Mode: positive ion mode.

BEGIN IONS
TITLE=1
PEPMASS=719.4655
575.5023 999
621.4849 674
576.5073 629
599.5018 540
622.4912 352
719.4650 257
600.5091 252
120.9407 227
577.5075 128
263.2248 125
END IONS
Ion C39H69NaO8P+, likely [M+Na]+ of C39H69O8P; structure open. This scan alone may not settle the call. Estimated probability 0.84. RT = 7.0 min.
Peak formulas, by exact mass: 599.5018: C37H68NaO4+ (C2HO4P lost); 621.4849: C39H66NaO4+ (H3PO4 lost); 622.4912: C39H67NaO4+•; 719.4650: precursor

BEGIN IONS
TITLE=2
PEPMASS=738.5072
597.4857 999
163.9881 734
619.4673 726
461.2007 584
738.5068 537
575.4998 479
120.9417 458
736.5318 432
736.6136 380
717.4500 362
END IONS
Tentative composition C41H73NO8P+. This scan alone may not settle the call. RT = 7.0 min

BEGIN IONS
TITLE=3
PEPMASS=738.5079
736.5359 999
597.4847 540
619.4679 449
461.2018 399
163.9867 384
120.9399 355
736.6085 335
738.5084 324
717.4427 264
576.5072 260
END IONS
Tentative composition C39H74NNaO8P+. Another ion of the same compound would help confirm this. RT = 7.0 min

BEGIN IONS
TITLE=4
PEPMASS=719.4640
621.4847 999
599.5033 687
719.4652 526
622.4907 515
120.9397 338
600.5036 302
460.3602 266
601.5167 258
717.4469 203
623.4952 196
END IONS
Tentative composition C39H69NaO8P+. Estimated probability 0.51. RT = 6.3 min.
Peak formulas, by exact mass: 599.5033: C37H68NaO4+ (C2HO4P lost); 621.4847: C39H66NaO4+ (H3PO4 lost); 622.4907: C39H67NaO4+•; 719.4652: precursor

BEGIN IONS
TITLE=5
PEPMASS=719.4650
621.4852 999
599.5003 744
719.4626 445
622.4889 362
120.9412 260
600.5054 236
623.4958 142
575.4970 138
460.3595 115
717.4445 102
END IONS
Tentative composition C39H69NaO8P+. Estimated probability 0.51. RT = 6.3 min.
Peak formulas, by exact mass: 599.5003: C37H68NaO4+ (C2HO4P lost); 621.4852: C39H66NaO4+ (H3PO4 lost); 719.4626: precursor

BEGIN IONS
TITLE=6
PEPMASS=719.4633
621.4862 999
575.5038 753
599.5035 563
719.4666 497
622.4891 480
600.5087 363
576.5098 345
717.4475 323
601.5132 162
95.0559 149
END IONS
Likely the lipid PA 36:4 (C39H69O8P, [M+Na]+). This scan alone may not settle the call. Estimated probability 0.77. RT = 7.6 min.
Peak formulas, by exact mass: 599.5035: C37H68NaO4+ (C2HO4P lost); 621.4862: C39H66NaO4+ (H3PO4 lost); 719.4666: precursor

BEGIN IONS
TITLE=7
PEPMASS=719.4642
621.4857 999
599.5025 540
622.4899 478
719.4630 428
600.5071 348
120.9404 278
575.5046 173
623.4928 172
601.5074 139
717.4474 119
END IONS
A weak lead: PA 36:4, C39H69O8P, [M+Na]+. Estimated probability 0.50. RT = 6.9 min.
Peak formulas, by exact mass: 575.5046: C37H67O4+ (C2H2NaO4P lost); 599.5025: C37H68NaO4+ (C2HO4P lost); 621.4857: C39H66NaO4+ (H3PO4 lost); 719.4630: precursor

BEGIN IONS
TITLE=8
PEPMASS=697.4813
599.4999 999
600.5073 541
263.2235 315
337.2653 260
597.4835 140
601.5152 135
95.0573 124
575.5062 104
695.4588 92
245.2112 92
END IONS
The ion is C39H70O8P+. RT = 6.3 min

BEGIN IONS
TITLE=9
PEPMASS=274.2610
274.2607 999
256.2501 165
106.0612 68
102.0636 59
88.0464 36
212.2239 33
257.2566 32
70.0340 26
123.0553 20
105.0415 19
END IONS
Precursor loses H2O to 256.2501. No formula scored well. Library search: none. RT = 4.2 min

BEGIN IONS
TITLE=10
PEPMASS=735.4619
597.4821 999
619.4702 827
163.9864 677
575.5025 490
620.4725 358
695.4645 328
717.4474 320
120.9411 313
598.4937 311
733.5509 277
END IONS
Tentative composition C39H69NaO9P+. This scan alone may not settle the call. Estimated probability 0.64. RT = 7.0 min.
Peak formulas, by exact mass: 597.4821: C37H66NaO4+ (C2H3O5P lost); 598.4937: C37H67NaO4+•; 717.4474: C39H67NaO8P+ (H2O lost)

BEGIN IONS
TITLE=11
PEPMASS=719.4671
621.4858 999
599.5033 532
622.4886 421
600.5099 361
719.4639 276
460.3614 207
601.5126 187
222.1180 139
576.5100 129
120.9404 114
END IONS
Tentative composition C39H69NaO8P+. Estimated probability 0.51. RT = 6.3 min.
Peak formulas, by exact mass: 599.5033: C37H68NaO4+ (C2HO4P lost); 621.4858: C39H66NaO4+ (H3PO4 lost); 719.4639: precursor

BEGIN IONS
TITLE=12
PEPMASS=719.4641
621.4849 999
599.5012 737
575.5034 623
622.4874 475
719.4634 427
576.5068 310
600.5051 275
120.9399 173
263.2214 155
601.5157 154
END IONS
Ion C39H69NaO8P+, likely [M+Na]+ of C39H69O8P; structure open. Class: Glycerophospholipids. This scan alone may not settle the call. Estimated probability 0.84. RT = 6.9 min.
Peak formulas, by exact mass: 263.2214: C14H31O4+; 599.5012: C37H68NaO4+ (C2HO4P lost); 621.4849: C39H66NaO4+ (H3PO4 lost); 719.4634: precursor

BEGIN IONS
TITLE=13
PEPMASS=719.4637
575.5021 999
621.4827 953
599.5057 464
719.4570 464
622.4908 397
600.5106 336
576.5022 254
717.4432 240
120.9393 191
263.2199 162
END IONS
Tentative composition C39H69NaO8P+. This scan alone may not settle the call. RT = 7.5 min

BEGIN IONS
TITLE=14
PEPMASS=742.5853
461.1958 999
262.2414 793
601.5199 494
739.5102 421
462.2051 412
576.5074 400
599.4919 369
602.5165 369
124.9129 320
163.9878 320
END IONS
Tentative composition C42H80NO9+. This scan alone may not settle the call. RT = 7.4 min

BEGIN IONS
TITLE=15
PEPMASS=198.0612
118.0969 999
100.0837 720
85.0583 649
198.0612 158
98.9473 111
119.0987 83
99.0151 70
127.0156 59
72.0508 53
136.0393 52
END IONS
Precursor loses H3PO4 to 100.0837. Fragments with one fitting formula: 118.0969 C4H12N3O+. No formula scored well. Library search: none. RT = 0.3 min

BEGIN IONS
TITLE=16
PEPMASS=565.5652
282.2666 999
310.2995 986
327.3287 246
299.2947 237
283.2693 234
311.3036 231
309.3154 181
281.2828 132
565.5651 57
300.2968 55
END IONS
Candidate ion formulas, none certain: C36H73N2O2+, score 0.14. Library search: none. RT = 7.4 min

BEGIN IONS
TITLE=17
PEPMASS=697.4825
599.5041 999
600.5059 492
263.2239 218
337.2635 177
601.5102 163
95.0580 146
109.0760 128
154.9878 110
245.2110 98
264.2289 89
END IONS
Ion C39H70O8P+, likely [M+H]+ of C39H69O8P; structure open. RT = 6.3 min

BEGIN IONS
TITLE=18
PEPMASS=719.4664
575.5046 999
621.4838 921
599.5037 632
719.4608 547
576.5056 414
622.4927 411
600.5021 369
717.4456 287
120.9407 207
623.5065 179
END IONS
Likely the lipid PA 36:4 (C39H69O8P, [M+Na]+). This scan alone may not settle the call. Estimated probability 0.76. RT = 7.5 min.
Peak formulas, by exact mass: 575.5046: C37H67O4+ (C2H2NaO4P lost); 599.5037: C37H68NaO4+ (C2HO4P lost); 621.4838: C39H66NaO4+ (H3PO4 lost); 622.4927: C39H67NaO4+•; 719.4608: precursor

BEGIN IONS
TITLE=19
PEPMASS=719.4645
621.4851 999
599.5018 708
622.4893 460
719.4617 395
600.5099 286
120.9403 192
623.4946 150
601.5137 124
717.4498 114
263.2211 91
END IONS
A weak lead: PA 36:4, C39H69O8P, [M+Na]+. Estimated probability 0.50. RT = 6.8 min.
Peak formulas, by exact mass: 263.2211: C14H31O4+; 599.5018: C37H68NaO4+ (C2HO4P lost); 621.4851: C39H66NaO4+ (H3PO4 lost); 719.4617: precursor

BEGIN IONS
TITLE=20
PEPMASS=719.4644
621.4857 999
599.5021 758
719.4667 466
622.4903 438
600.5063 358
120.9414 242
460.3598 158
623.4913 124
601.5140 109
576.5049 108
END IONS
Tentative composition C39H69NaO8P+. Estimated probability 0.51. RT = 6.4 min.
Peak formulas, by exact mass: 599.5021: C37H68NaO4+ (C2HO4P lost); 621.4857: C39H66NaO4+ (H3PO4 lost); 719.4667: precursor

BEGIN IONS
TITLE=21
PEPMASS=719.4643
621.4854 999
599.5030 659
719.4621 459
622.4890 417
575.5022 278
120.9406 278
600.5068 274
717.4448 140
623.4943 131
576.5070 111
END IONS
Tentative composition C39H69NaO8P+. Estimated probability 0.51. RT = 6.9 min.
Peak formulas, by exact mass: 599.5030: C37H68NaO4+ (C2HO4P lost); 621.4854: C39H66NaO4+ (H3PO4 lost); 719.4621: precursor

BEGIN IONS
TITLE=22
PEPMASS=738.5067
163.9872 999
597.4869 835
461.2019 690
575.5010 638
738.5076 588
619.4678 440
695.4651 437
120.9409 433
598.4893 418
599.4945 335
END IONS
Likely the lipid PE 34:2 (C39H74NO8P, [M+Na]+). Another ion of the same compound would help confirm this. Estimated probability 0.78. RT = 7.0 min.
Peak formulas, by exact mass: 695.4651: C37H69NaO8P+ (C2H5N lost); 738.5076: precursor

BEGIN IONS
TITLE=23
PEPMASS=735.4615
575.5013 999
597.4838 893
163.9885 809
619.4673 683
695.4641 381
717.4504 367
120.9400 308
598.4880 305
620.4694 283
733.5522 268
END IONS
Tentative composition C39H69NaO9P+. This scan alone may not settle the call. RT = 7.0 min

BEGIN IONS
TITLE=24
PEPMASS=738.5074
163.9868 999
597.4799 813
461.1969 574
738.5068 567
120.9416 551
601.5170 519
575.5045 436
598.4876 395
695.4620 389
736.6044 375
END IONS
Tentative composition C41H73NO8P+. This scan alone may not settle the call. Estimated probability 0.74. RT = 7.1 min.
Peak formulas, by exact mass: 575.5045: C37H67O4+ (C4H6NO4P lost); 601.5170: C39H69O4+ (C2H4NO4P lost); 695.4620: C39H68O8P+ (C2H5N lost); 738.5068: precursor

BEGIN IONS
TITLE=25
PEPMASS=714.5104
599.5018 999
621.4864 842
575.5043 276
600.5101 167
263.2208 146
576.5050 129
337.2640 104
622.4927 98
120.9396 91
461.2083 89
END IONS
A weak lead: PE 34:3, C39H72NO8P, [M+H]+. This scan alone may not settle the call. Estimated probability 0.68. RT = 6.8 min.
Peak formulas, by exact mass: 263.2208: C14H31O4+; 575.5043: C37H67O4+ (C2H6NO4P lost); 600.5101: C35H71NO4P+ (C4H2O4 lost); 621.4864: C34H70O7P+ (C5H3NO lost)

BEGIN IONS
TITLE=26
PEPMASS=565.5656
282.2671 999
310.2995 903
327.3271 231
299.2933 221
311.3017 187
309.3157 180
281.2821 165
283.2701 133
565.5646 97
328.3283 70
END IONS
Candidate ion formulas, none certain: C36H73N2O2+, score 0.17. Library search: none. RT = 7.4 min

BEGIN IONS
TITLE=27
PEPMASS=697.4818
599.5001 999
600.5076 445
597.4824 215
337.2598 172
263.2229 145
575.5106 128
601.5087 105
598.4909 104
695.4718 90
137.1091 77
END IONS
Ion C39H70O8P+, likely [M+H]+ of C39H69O8P; structure open. RT = 6.1 min

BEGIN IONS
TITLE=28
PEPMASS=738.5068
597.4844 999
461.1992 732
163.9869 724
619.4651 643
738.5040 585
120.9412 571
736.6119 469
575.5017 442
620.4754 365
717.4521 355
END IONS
Likely the lipid PE 34:2 (C39H74NO8P, [M+Na]+). Another ion of the same compound would help confirm this. Estimated probability 0.79. RT = 7.0 min.
Peak formulas, by exact mass: 597.4844: C37H66NaO4+ (C2H8NO4P lost); 619.4651: C32H69NaO7P+ (C7H5NO lost); 620.4754: C35H68NNaO4P+ (C4H6O4 lost); 738.5040: precursor

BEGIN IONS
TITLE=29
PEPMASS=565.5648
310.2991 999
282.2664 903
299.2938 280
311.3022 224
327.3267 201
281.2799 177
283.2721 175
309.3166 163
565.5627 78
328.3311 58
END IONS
Candidate ion formulas, none certain: C36H73N2O2+, score 0.11. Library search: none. RT = 7.3 min

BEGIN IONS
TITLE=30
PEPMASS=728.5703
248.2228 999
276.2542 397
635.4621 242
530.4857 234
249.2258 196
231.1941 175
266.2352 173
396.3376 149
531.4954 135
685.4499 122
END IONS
Likely the lipid HexCer 35:2;O3 (C41H77NO9, [M+H]+). This scan alone may not settle the call. Estimated probability 0.71. RT = 7.1 min.
Peak formulas, by exact mass: 248.2228: C13H30NO3+; 276.2542: C15H34NO3+; 396.3376: C28H44O+•; 530.4857: C39H62+•; 531.4954: C32H67O5+ (C9H11NO4 lost)

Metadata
Species: Ramaria apiculata var. apiculata
MS platform: impact HD
Material: mushroom fruiting body tissue
Setting: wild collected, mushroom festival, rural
Extract: methanol
Title: Mount Pisgah Mushrooms 2019 Samples
